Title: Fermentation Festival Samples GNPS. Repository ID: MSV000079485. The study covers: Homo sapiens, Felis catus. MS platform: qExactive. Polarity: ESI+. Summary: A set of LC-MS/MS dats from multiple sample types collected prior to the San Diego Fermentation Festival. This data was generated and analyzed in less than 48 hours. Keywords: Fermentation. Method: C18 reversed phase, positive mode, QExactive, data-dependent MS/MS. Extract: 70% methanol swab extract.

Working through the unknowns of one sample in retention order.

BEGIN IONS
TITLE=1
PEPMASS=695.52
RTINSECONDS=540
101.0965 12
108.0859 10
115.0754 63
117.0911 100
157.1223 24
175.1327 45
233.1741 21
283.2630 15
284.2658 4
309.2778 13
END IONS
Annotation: Fragments with one fitting formula: 157.1223 C9H17O2+, 117.0911 C6H13O2+, 115.0754 C6H11O2+, 101.0965 C6H13O+. No confident formula. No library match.

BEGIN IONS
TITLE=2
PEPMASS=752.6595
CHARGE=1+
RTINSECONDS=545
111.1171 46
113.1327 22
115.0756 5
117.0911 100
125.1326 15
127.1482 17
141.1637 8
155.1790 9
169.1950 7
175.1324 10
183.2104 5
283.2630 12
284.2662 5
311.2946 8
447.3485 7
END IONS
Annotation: Fragments with one fitting formula: 169.1950 C12H25+, 155.1790 C11H23+, 141.1637 C10H21+, 127.1482 C9H19+, 125.1326 C9H17+, 117.0911 C6H13O2+, 115.0756 C6H11O2+, 113.1327 C8H17+, 111.1171 C8H15+. No confident formula. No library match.

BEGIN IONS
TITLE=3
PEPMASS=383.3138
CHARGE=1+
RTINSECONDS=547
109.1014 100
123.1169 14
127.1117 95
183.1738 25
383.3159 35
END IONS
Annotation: Fragments with one fitting formula: 127.1117 C8H15O+, 123.1169 C9H15+, 109.1014 C8H13+. No confident formula. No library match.
